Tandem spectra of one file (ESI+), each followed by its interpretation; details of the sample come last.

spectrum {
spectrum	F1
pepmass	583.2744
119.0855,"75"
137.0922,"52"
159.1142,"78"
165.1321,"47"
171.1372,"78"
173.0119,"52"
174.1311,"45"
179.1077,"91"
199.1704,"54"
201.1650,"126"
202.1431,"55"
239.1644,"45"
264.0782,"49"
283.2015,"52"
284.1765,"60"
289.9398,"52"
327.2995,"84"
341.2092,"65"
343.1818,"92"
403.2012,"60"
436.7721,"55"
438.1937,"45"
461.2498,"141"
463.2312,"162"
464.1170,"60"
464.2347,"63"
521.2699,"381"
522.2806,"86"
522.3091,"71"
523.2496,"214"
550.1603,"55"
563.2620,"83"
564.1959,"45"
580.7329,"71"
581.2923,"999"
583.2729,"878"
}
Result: Best ion formula, uncertain: C27H44NaO12+. This scan alone may not settle the call. Retention 328 s.

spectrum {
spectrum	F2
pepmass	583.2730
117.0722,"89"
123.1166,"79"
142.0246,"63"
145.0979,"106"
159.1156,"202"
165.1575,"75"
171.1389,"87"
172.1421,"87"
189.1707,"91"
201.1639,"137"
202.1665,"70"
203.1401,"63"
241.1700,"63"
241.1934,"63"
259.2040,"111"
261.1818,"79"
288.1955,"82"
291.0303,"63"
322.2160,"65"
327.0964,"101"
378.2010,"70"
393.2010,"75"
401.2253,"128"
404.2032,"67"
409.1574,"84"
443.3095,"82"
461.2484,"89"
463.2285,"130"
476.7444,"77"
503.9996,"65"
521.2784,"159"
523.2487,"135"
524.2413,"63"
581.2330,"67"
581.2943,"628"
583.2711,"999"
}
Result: Best ion formula, uncertain: C27H44NaO12+. This scan alone may not settle the call. Retention 326 s.

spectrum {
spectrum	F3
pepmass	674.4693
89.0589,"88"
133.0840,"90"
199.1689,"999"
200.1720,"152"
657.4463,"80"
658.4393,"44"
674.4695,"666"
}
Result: Best ion formula, uncertain: C32H68NO13+. This spectrum alone may not be enough to confirm it. Retention 337 s.
Peak formulas, by exact mass: 89.0589 C4H9O2+; 199.1689 C12H23O2+; 674.4695 C32H68NO13+ (precursor)
Ranked candidates for C32H64O13 [M+NH4]+: CCCCCCCCCC(=O)OCCOCCOCCOCCOCCOCCOCCOCCOCCOCCOCCO (0.40); not listed (0.60)

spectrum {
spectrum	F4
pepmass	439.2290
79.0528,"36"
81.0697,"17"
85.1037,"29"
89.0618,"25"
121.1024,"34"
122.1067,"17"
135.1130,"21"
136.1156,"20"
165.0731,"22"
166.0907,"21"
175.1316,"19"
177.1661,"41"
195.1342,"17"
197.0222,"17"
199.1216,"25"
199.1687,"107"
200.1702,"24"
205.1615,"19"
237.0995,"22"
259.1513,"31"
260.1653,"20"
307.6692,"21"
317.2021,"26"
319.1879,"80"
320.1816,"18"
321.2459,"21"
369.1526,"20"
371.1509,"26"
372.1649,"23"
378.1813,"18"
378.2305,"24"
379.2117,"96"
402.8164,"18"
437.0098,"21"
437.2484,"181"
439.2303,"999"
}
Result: Best ion formula, uncertain: C21H36NaO8+. This scan alone may not settle the call. Retention 339 s.

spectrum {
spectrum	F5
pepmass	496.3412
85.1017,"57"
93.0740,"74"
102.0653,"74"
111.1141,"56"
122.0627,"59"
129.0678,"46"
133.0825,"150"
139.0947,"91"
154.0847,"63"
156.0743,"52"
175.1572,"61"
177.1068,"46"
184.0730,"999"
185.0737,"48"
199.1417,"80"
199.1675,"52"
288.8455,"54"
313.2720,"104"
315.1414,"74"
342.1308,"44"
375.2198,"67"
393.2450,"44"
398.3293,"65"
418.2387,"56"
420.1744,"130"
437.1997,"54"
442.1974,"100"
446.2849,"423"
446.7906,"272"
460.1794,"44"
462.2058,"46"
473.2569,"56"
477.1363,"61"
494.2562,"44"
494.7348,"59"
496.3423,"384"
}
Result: Best ion formula, uncertain: C24H51NO7P+. Retention 342 s.
Peak formulas, by exact mass: 85.1017 C6H13+; 154.0847 C8H12NO2+; 184.0730 C5H15NO4P+; 199.1675 C12H23O2+; 313.2720 C19H37O3+; 496.3423 C24H51NO7P+ (precursor)

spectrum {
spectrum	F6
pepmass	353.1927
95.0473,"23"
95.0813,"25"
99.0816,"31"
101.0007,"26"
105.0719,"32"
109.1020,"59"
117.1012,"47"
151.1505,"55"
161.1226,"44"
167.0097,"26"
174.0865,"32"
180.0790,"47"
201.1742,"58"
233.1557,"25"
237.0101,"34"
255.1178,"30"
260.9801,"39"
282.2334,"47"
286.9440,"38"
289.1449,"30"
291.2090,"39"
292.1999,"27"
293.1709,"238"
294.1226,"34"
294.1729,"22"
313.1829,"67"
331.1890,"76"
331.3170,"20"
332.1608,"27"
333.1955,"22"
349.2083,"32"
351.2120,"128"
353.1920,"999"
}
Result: Best ion formula, uncertain: C17H30NaO6+. This scan alone may not settle the call. Retention 331 s.

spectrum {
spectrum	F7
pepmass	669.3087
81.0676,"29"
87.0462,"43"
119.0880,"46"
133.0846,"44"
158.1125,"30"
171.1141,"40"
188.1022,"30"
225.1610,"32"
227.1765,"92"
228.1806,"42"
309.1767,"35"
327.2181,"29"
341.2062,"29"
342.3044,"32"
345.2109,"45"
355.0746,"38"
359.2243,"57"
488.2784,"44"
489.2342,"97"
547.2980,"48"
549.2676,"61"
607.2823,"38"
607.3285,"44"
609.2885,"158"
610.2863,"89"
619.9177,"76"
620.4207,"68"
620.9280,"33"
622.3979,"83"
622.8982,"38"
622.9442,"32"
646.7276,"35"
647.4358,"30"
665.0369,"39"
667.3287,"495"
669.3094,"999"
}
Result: Best ion formula, uncertain: C31H50NaO14+. Retention 342 s.

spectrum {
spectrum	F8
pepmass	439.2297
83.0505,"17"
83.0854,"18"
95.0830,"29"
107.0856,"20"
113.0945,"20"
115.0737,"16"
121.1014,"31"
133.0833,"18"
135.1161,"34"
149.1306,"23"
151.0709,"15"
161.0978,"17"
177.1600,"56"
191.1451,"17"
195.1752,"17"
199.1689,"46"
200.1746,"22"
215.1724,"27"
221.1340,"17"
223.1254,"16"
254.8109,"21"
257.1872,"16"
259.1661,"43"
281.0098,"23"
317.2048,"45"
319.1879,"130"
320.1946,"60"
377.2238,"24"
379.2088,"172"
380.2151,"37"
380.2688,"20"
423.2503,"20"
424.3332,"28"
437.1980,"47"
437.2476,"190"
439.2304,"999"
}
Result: Likely formula C21H36O8 ([M+Na]+, ion C21H36NaO8+). Retention 340 s.
Peak formulas, by exact mass: 83.0854 C6H11+; 107.0856 C8H11+; 113.0945 C7H13O+; 115.0737 C6H11O2+; 121.1014 C9H13+; 135.1161 C10H15+; 199.1689 C12H23O2+; 259.1661 C15H24NaO2+; 439.2304 C21H36NaO8+ (precursor)

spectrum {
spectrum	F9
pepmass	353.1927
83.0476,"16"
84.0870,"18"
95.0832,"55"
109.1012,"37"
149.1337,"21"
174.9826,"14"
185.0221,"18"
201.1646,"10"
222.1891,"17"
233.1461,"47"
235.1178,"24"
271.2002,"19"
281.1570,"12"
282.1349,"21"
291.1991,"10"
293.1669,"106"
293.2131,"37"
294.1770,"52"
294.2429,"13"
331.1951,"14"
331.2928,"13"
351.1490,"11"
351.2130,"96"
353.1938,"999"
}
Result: Ion formula C17H30NaO6+; adduct and structure open. This scan alone may not settle the call. Retention 332 s.

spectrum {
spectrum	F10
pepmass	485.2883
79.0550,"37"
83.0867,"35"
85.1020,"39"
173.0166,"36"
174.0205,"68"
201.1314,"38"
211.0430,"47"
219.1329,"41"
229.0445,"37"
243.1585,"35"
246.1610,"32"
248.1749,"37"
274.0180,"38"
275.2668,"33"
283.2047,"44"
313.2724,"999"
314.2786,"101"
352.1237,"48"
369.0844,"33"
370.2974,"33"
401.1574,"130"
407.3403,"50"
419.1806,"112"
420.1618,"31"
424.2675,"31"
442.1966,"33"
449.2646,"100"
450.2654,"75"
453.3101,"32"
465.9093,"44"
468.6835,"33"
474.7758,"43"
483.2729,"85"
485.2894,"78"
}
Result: Likely the lipid LPG 16:0 (C22H45O9P, [M+H]+). Retention 329 s.
Peak formulas, by exact mass: 313.2724 C19H37O3+; 449.2646 C22H42O7P+; 485.2894 C22H46O9P+ (precursor)

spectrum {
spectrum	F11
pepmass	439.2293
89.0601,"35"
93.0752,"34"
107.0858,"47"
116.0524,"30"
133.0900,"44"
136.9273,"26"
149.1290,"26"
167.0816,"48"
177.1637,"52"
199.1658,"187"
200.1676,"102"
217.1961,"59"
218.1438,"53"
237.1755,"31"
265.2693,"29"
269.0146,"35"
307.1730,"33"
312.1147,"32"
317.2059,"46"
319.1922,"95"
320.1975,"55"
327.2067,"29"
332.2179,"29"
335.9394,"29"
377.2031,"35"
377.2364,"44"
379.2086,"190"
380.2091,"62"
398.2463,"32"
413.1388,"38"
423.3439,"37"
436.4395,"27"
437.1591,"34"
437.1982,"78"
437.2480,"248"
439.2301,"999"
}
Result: Best ion formula, uncertain: C21H36NaO8+. This scan alone may not settle the call. Retention 338 s.

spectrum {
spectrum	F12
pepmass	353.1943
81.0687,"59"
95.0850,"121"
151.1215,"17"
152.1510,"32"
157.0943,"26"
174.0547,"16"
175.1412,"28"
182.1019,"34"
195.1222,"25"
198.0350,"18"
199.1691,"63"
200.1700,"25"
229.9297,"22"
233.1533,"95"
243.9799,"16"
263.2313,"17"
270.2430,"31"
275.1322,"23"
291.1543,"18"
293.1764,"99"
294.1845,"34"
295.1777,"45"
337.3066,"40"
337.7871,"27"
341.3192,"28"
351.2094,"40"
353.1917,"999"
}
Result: Best ion formula, uncertain: C17H30NaO6+. This scan alone may not settle the call. Retention 333 s.

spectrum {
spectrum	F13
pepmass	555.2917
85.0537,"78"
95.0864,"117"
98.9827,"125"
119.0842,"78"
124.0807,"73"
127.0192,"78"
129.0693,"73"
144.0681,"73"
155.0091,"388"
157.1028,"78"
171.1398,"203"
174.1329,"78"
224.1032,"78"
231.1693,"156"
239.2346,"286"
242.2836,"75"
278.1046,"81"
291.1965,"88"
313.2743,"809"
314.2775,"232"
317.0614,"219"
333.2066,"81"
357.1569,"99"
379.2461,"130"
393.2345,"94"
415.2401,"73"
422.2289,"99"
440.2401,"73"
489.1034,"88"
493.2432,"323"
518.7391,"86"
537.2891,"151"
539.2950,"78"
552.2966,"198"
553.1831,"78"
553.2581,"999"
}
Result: Best ion formula, uncertain: C25H48O11P+. Another ion of the same compound would help confirm this. Retention 327 s.

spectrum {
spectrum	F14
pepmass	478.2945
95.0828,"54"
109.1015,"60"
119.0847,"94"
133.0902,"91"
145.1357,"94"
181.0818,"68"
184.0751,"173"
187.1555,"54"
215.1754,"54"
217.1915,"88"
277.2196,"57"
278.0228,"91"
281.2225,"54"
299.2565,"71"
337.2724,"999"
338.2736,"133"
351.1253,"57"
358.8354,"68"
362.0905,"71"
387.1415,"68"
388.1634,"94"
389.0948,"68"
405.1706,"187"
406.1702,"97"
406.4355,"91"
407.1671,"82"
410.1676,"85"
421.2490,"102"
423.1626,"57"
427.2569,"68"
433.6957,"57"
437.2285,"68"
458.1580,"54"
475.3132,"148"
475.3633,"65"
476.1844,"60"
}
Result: Best ion formula, uncertain: C23H45NO7P+. Class: Glycerophospholipids. Retention 331 s.
Peak formulas, by exact mass: 109.1015 C8H13+; 119.0847 C9H11+; 184.0751 C12H10NO+; 281.2225 C14H34O3P+; 299.2565 C18H35O3+; 337.2724 C21H37O3+

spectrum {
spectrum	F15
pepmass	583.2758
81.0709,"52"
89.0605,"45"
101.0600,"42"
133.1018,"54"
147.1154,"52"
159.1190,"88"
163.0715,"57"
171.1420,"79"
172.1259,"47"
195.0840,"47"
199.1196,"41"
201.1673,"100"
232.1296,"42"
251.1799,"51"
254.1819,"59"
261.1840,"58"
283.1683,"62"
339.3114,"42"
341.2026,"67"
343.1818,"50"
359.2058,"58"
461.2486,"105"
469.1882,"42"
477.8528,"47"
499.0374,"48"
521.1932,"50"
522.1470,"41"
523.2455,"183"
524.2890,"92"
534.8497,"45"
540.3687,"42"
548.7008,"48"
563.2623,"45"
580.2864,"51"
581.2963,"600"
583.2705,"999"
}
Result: Best ion formula, uncertain: C27H44NaO12+. This scan alone may not settle the call. Retention 329 s.

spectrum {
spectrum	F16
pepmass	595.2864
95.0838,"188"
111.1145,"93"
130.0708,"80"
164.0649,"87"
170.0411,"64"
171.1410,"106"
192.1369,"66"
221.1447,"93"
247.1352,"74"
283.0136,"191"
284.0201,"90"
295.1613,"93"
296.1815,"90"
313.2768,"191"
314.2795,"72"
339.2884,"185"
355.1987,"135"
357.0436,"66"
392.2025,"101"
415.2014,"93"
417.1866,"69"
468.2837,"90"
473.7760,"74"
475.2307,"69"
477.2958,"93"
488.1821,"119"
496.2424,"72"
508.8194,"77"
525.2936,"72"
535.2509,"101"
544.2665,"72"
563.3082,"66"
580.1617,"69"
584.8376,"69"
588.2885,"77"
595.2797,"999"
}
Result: Best ion formula, uncertain: C25H49NaO12P+. Another ion of the same compound would help confirm this. Retention 328 s.

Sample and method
Source: Homo sapiens
Instrument: maXis
Preparation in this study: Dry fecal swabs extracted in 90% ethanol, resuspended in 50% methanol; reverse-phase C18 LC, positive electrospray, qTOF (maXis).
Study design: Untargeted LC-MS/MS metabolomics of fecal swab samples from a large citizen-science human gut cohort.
Material: feces
Extract: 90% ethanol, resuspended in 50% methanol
Clinical group: unhealthy (not otherwise specified)
Study: AmericanGut3K dataset
Keywords: Fecal
